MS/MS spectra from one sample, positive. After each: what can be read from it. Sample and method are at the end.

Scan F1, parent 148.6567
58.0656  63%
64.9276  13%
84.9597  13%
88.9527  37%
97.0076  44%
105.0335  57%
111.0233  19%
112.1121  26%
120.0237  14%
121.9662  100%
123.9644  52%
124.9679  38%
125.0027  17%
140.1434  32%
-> Unassigned. Retention time: 17 s.

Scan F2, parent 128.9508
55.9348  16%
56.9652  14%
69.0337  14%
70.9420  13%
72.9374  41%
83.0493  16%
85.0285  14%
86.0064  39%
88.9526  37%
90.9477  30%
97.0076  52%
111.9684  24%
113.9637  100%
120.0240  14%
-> Reads as iron adduct ion (FeC2H3NO2+). Retention time: 18 s.

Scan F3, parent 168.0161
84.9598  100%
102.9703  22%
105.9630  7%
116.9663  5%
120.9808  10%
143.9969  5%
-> Reads as inorganic or metal-containing ion. Retention time: 59 s.

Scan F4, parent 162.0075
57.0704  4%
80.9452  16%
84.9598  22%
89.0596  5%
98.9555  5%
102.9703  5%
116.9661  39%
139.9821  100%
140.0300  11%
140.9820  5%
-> Reads as inorganic or metal-containing ion. Retention time: 164 s.

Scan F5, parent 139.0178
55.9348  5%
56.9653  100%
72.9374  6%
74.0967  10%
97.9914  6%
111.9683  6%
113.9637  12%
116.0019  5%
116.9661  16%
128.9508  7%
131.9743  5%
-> Reads as inorganic or metal-containing ion. Retention time: 173 s.

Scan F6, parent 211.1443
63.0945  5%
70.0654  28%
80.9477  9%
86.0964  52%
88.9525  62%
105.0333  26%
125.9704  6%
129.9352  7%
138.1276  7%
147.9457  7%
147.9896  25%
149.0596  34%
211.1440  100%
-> C11H19N2O2+; most likely C11H18N2O2 as [M+H]+. No structure assigned. Retention time: 195 s.

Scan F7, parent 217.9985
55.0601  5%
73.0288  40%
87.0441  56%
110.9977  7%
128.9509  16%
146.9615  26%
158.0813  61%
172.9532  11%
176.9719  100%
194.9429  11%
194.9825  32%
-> Reads as inorganic or metal-containing ion. Retention time: 231 s.

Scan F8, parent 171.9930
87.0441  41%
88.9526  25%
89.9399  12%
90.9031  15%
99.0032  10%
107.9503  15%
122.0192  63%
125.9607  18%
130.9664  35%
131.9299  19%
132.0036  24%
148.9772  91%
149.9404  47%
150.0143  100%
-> Reads as inorganic or metal-containing ion. Retention time: 270 s.

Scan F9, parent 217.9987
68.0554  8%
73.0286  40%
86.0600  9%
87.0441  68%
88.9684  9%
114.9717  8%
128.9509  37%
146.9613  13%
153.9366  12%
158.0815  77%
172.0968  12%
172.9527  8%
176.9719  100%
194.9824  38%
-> Reads as inorganic or metal-containing ion. Retention time: 277 s.

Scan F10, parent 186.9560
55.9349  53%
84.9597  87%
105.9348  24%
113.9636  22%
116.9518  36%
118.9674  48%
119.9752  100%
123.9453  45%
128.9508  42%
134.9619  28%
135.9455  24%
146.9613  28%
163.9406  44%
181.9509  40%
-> Reads as inorganic or metal-containing ion. Retention time: 281 s.

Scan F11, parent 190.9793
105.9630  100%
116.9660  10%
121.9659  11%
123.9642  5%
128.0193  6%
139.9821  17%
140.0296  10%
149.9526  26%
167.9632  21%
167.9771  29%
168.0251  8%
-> Reads as inorganic or metal-containing ion. Retention time: 284 s.

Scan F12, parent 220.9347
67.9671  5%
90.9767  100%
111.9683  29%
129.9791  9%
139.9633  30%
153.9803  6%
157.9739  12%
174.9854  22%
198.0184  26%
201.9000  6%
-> Reads as inorganic or metal-containing ion. Retention time: 289 s.

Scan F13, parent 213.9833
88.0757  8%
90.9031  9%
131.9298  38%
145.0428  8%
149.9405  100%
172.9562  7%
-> Reads as inorganic or metal-containing ion. Retention time: 310 s.

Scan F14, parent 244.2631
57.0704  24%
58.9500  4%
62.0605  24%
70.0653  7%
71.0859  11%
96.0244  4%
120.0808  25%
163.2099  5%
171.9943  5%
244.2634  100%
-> C15H34NO+; most likely C15H33NO as [M+H]+. No structure assigned. Retention time: 311 s.
Assigned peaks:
- m/z 244.2634 precursor
- m/z 71.0859 C5H11+
- m/z 70.0653 C4H8N+
- m/z 62.0605 C2H8NO+
- m/z 57.0704 C4H9+

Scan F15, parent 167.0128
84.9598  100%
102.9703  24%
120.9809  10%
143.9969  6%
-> Reads as inorganic or metal-containing ion. Retention time: 312 s.

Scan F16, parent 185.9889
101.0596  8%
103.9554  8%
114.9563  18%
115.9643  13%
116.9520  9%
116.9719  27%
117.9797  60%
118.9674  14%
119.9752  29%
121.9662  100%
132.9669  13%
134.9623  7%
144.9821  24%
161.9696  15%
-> Reads as inorganic or metal-containing ion. Retention time: 498 s.

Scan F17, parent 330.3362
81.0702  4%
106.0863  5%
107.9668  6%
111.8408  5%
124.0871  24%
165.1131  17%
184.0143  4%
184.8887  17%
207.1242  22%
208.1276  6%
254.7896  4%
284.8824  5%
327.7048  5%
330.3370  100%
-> Tentative composition C20H44NO2+. This spectrum alone may not be enough to confirm it. Retention time: 512 s.

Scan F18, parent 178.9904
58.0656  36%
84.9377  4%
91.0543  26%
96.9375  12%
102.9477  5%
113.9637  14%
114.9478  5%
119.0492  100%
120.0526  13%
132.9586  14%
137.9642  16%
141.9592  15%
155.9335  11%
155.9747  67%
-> Reads as inorganic or metal-containing ion. Retention time: 520 s.

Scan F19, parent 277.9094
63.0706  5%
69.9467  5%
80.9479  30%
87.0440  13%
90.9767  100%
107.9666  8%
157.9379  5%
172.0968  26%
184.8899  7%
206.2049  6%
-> Reads as inorganic or metal-containing ion. Retention time: 533 s.

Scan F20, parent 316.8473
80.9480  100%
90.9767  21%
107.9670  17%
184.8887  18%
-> Reads as inorganic or metal-containing ion. Retention time: 538 s.

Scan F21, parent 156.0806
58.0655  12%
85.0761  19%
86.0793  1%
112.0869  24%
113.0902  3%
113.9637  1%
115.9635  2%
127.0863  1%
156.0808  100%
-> Unassigned. Retention time: 538 s.

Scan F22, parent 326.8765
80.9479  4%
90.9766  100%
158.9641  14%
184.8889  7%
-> Reads as inorganic or metal-containing ion. Retention time: 541 s.

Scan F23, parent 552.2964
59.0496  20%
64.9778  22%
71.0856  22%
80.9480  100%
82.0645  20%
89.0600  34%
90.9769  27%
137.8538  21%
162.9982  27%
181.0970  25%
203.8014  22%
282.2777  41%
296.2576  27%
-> No annotation. Retention time: 554 s.

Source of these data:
Acquired on: Q Exactive
This injection: run type: blank
Data set: SEED - Fpr1
Keywords: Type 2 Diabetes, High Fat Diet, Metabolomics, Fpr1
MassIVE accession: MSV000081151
